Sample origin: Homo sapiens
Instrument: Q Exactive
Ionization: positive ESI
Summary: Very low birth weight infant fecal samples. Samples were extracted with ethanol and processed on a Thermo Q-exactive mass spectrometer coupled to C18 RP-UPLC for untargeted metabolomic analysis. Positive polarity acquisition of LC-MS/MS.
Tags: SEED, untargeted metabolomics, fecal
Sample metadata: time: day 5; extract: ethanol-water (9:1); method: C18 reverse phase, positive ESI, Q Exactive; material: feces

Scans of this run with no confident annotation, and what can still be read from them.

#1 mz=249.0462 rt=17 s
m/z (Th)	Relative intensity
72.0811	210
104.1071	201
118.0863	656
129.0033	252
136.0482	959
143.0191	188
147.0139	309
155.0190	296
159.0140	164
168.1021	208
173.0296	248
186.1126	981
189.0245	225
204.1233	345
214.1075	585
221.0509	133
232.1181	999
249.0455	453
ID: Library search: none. No confident formula. Precursor loses CO to 221.0509, C2H4O2 to 189.0245.

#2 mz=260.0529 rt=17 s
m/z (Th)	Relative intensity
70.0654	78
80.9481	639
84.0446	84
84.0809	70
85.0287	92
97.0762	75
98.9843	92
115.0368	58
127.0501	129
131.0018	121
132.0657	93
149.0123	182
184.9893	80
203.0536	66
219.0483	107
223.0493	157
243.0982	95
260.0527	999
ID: Best ion formula, uncertain: C6H15NO8P+. A better scan would help confirm this. Some main peaks are unassigned, so the spectrum may be mixed.

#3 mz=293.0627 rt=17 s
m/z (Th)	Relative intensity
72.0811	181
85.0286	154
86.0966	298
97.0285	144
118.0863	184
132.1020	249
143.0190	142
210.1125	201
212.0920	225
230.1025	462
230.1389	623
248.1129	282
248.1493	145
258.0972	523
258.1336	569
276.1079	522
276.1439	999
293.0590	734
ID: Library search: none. No confident formula. Fragments with one fitting formula: 118.0863 C5H12NO2+, 86.0966 C5H12N+, 85.0286 C4H5O2+, 72.0811 C4H10N+. Possible markers: 86.0966 (leucine or isoleucine immonium).

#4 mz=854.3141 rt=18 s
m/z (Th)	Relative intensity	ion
75.0444	58	C3H7O2+
84.0446	40
85.0286	25
98.0602	21
126.0550	307	C6H8NO2+
138.0551	713	C7H8NO2+
139.0585	44
144.0657	97	C6H10NO3+
168.0657	364	C8H10NO3+
169.0694	25
186.0762	297	C8H12NO4+
204.0869	999	C8H14NO5+
205.0904	78
365.1062	60	C14H21O11+
366.1408	194	C14H24NO10+
367.1442	24
511.1632	75	C20H31O15+
512.2007	36
ID: Likely formula C32H55NO25 ([M+H]+, ion C32H56NO25+). Class: Organooxygen compounds. (p = 0.99).
Structure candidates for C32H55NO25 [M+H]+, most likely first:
CC(=O)NC1C(OC2C(O)C(CO)OC(OC3C(CO)OC(O)C(O)C3O)C2O)OC(CO)C(OC2OC(C)C(O)C(O)C2O)C1OC1OC(CO)C(O)C(O)C1O (5%)
Glycan LNFP III, CC(=O)NC1C(OC2C(O)C(CO)OC(OC3C(CO)OC(O)C(O)C3O)C2O)OC(CO)C(OC2OC(CO)C(O)C(O)C2O)C1OC1OC(C)C(O)C(O)C1O (5%)
CC(=O)NC1C(OC2C(CO)OC(OC3C(CO)OC(O)C(O)C3O)C(O)C2O)OC(CO)C(OC2OC(CO)C(O)C(O)C2O)C1OC1OC(C)C(O)C(O)C1O (4%)
Lacto-N-fucopentaose-2, CC(=O)NC1C(OC2C(O)C(CO)OC(OC(C(O)CO)C(O)C(O)C=O)C2O)OC(CO)C(OC2OC(C)C(O)C(O)C2O)C1OC1OC(CO)C(O)C(O)C1O (4%)
other (82%)

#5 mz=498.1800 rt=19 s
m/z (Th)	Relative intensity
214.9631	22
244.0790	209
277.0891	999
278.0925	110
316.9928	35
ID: Best ion formula, uncertain: C19H32NO14+. A better scan would help confirm this.

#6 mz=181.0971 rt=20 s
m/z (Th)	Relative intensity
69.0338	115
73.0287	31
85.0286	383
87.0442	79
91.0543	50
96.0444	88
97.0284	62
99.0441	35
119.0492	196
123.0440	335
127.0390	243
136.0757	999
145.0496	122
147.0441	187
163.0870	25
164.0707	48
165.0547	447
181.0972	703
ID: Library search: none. No confident formula. Precursor loses CH3NO to 136.0757. Fragments with one fitting formula: 91.0543 C7H7+, 87.0442 C4H7O2+, 85.0286 C4H5O2+.

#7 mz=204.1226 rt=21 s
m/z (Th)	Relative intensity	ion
60.0813	173	C3H10N+
84.0446	84	C4H6NO+
85.0286	999	C4H5O2+
86.0319	43
96.0444	42	C5H6NO+
97.0285	36
98.0601	51	C5H8NO+
100.0757	417	C5H10NO+
109.0284	38
126.0550	210	C6H8NO2+
126.0913	41	C7H12NO+
138.0550	447	C7H8NO2+
139.0585	39
144.0656	149	C6H10NO3+
145.0496	169	C6H9O4+
168.0656	64
186.0762	43
204.1223	394	C9H18NO4+ (precursor)
ID: Tentatively Acetylcarnitine, CC(=O)OC(CC(=O)O)C[N+](C)(C)C or a related isomer (C9H18NO4, [M]+). (p = 0.56).
Structure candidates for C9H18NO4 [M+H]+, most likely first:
Acetylcarnitine, CC(=O)OC(CC(=O)O)C[N+](C)(C)C (30%)
other (70%)

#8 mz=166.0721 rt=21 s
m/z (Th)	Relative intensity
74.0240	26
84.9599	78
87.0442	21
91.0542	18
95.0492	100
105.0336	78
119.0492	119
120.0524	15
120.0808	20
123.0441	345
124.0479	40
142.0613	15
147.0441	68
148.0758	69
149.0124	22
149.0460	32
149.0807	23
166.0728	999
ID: Best ion formula, uncertain: C6H8N5O+. Another ion of the same compound would help confirm this.

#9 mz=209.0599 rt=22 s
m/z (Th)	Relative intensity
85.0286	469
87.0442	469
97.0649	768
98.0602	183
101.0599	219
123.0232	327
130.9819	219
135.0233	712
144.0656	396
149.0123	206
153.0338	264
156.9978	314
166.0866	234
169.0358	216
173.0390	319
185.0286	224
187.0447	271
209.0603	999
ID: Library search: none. No confident formula. Precursor loses 2 H2O to 173.0390. Fragments with one fitting formula: 144.0656 C6H10NO3+, 87.0442 C4H7O2+, 85.0286 C4H5O2+.

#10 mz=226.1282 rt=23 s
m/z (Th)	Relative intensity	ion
57.0340	127	C3H5O+
69.0339	142	C4H5O+
73.0287	199	C3H5O2+
81.0337	194	C5H5O+
84.0446	226
85.0286	999	C4H5O2+
97.0285	289	C5H5O2+
115.0391	266	C5H7O3+
127.0391	338	C6H7O3+
133.0496	216	C5H9O4+
145.0496	636	C6H9O4+
148.0369	227
167.0710	492
177.0545	219
181.0974	147
182.0810	151
209.0930	465
209.1280	159
ID: Ion formula C8H20NO6+; adduct and structure open. A better scan would help confirm this. (p = 0.91)

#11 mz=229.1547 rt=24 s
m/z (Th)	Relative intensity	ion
58.0657	13	C3H8N+
60.0813	32	C3H10N+
70.0655	87	C4H8N+
83.0605	12	C4H7N2+
100.0757	15	C5H10NO+
113.0347	11	C4H5N2O2+
114.0551	14	C5H8NO2+
114.0662	28
124.0758	17	C7H10NO+
142.0864	132	C7H12NO2+
170.0813	17	C8H12NO3+
182.0935	12
183.1118	13	C9H15N2O2+
184.0602	26
209.0600	20
211.1082	15
212.1289	13	C11H18NO3+
229.1548	999	C11H21N2O3+ (precursor)
ID: Tentatively Tmap, CC(C(=O)N1CCCC1C(=O)[O-])[N+](C)(C)C (C11H21N2O3, [M]+). Class: Carboxylic acids and derivatives. (p = 0.63).
Structure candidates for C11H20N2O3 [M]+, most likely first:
Tmap, CC(C(=O)N1CCCC1C(=O)[O-])[N+](C)(C)C (63%)
other (37%)

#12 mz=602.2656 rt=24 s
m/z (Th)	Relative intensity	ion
75.0443	153	C3H7O2+
85.0286	82	C4H5O2+
86.0966	144	C5H12N+
88.0395	60	C3H6NO2+
132.1020	171	C6H14NO2+
144.1021	78	C7H14NO2+
164.1078	91	C10H14NO+
210.1126	464	C11H16NO3+
211.1158	63
212.1283	81	C11H18NO3+
230.1390	326	C11H20NO4+
248.1498	63	C11H22NO5+
258.1335	510	C12H20NO5+
259.1370	58
276.1440	999	C12H22NO6+
277.1473	122
438.1975	363	C18H32NO11+
439.1996	82
ID: Likely formula C24H43NO16 ([M+H]+, ion C24H44NO16+). (p = 0.81)

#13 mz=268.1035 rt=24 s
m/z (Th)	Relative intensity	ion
73.0287	40	C3H5O2+
89.0599	28
131.0016	58
136.0619	999	C5H6N5+
137.0460	180	C5H5N4O+
137.0666	42
149.0122	103
152.0568	171	C5H6N5O+
177.0072	203
195.0178	35
268.1024	61	C10H14N5O4+ (precursor)
ID: Tentatively Adenosine, Nc1ncnc2c1ncn2C1OC(CO)C(O)C1O (C10H13N5O4, [M+H]+). Class: Purine nucleosides. (p = 0.66).
Structure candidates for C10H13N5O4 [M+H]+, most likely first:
Adenosine, Nc1ncnc2c1ncn2C1OC(CO)C(O)C1O (66%)
other (34%)

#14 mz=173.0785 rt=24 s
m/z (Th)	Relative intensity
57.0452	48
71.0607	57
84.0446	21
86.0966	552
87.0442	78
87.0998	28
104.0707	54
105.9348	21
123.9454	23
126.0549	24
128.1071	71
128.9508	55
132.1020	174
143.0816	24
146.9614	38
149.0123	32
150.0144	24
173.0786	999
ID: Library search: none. No confident formula. Fragments with one fitting formula: 104.0707 C4H10NO2+, 71.0607 C3H7N2+, 57.0452 C2H5N2+.

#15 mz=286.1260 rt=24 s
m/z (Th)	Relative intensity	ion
70.0655	70	C4H8N+
85.0286	303	C4H5O2+
113.0210	88	C3H6NaO3+
124.0394	88	C6H6NO2+
125.0235	107	C6H5O3+
125.1075	193
140.0682	63	C5H11NNaO2+
152.0569	93
153.0610	57
154.0841	98	C6H13NNaO2+
171.0506	89
196.0947	309	C8H15NNaO3+
197.0936	51
209.0447	161
227.0545	70	C8H12NaO6+
268.1153	107	C11H19NNaO5+
269.1490	71
286.1258	999	C11H21NNaO6+ (precursor)
ID: Best ion formula, uncertain: C11H21NNaO6+. (p = 0.78)

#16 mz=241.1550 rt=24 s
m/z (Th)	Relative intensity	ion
58.0656	20	C3H8N+
70.0654	16	C4H8N+
73.0287	35	C3H5O2+
84.0445	12	C4H6NO+
84.0808	20	C5H10N+
87.0440	19	C4H7O2+
89.0598	51
114.0661	14
128.1069	18	C7H14NO+
133.0862	21
150.0552	17
195.1243	31
196.0596	12
196.0967	25	C10H14NO3+
223.1079	36
223.1444	13	C12H19N2O2+
224.0914	14
241.1548	999	C12H21N2O3+ (precursor)
ID: Likely formula C12H17NO3 ([M+NH4]+, ion C12H21N2O3+). (p = 0.73)

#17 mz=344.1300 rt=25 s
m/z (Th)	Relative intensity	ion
89.0598	417	C4H9O2+
105.0336	776	C7H5O+
132.1019	137	C6H14NO2+
133.0861	228	C6H13O3+
136.0760	244	C8H10NO+
148.0761	196	C9H10NO+
163.0756	999	C10H11O2+
164.0797	176
165.0548	351	C9H9O3+
182.0811	265	C9H12NO3+
194.0812	125	C10H12NO3+
214.0860	131	C13H12NO2+
260.0912	262	C14H14NO4+
280.1180	350	C14H18NO5+
308.1122	515	C15H18NO6+
326.1236	781	C15H20NO7+
327.1264	127
344.1333	269	C15H22NO8+ (precursor)
ID: Best ion formula, uncertain: C15H22NO8+. (p = 0.61)

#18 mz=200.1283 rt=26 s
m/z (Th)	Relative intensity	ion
70.0655	331	C4H8N+
74.0968	208	C4H12N+
83.0606	158
84.0446	983	C4H6NO+
84.0810	155	C5H10N+
90.0551	999	C3H8NO2+
95.0492	130	C6H7O+
112.0871	218
114.0665	210
126.0916	138	C7H12NO+
128.9508	197
144.1020	160	C7H14NO2+
155.0815	559
168.0656	638
172.0971	173	C8H14NO3+
181.0979	193
181.1338	127
200.1281	461	C10H18NO3+ (precursor)
ID: Likely formula C10H17NO3 ([M+H]+, ion C10H18NO3+). (p = 0.87)

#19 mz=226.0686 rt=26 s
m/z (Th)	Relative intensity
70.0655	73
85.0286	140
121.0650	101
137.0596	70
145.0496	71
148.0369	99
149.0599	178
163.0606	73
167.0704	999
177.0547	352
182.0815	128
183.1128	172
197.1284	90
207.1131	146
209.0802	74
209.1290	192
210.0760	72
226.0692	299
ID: Best ion formula, uncertain: C8H13NNaO5+. A better scan would help confirm this. Some main peaks are unassigned, so the spectrum may be mixed.

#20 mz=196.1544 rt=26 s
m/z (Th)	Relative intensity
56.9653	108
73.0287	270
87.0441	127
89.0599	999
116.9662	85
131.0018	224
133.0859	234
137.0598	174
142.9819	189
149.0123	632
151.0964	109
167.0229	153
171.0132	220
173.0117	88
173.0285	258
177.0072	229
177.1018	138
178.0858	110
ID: Tentatively 2-[2-(2-Ethoxyethoxy)ethoxy]ethanol, CCOCCOCCOCCO (C8H18O4, [M+NH4]+).

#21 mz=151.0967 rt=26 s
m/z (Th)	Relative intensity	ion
89.0598	999	C4H9O2+
90.0632	51
106.0369	29
107.0704	32
122.0193	39
124.0759	21
133.0860	22
151.0965	34	C6H15O4+ (precursor)
ID: Likely formula C6H14O4 ([M+H]+, ion C6H15O4+). A better scan would help confirm this. (p = 0.84).
Structure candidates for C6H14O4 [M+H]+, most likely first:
Triethylene glycol, OCCOCCOCCO (44%)
other (56%)

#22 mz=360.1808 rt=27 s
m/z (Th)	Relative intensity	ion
70.0654	42	C4H8N+
81.8747	31
85.0287	161	C4H5O2+
97.0282	36
105.0336	316	C7H5O+
118.0864	69	C5H12NO2+
127.0390	161	C6H7O3+
132.1022	46	C6H14NO2+
140.0684	335
145.0499	80	C6H9O4+
149.0122	56
149.0598	72	C9H9O2+
163.0755	999	C10H11O2+
199.1440	57
228.9783	37
329.0838	40
ID: Best ion formula, uncertain: C20H26NO5+. Class: Benzene and substituted derivatives. (p = 0.76)

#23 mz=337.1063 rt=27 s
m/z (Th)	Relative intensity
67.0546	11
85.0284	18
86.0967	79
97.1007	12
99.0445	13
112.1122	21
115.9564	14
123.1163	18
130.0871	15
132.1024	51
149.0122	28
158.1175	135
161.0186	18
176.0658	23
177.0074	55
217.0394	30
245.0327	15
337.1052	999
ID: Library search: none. No confident formula. Fragments with one fitting formula: 130.0871 C6H12NO2+, 112.1122 C7H14N+, 97.1007 C7H13+, 86.0967 C5H12N+, 85.0284 C4H5O2+, 67.0546 C5H7+. Possible markers: 86.0967 (leucine or isoleucine immonium).

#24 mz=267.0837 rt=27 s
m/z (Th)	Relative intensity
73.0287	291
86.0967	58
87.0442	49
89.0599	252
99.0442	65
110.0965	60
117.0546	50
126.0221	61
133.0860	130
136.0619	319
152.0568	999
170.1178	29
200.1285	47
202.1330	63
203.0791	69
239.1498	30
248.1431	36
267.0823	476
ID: Best ion formula, uncertain: C11H16NaO6+. A better scan would help confirm this.

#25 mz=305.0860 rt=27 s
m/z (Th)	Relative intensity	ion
86.0968	42	C5H12N+
132.1021	56
149.0124	20
159.0282	31
173.0435	999	C6H6N4NaO+
174.0461	53
207.0537	23
305.0859	143	C11H14N4NaO5+ (precursor)
ID: Likely formula C11H14N4O5 ([M+Na]+, ion C11H14N4NaO5+). (p = 0.86).
Structure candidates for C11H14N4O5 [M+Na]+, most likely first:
1-Methylinosine, Cn1cnc2c(ncn2C2OC(CO)C(O)C2O)c1=O (8%)
6-O-methylinosine, COc1ncnc2c1ncn2C1OC(CO)C(O)C1O (3%)
other (89%)
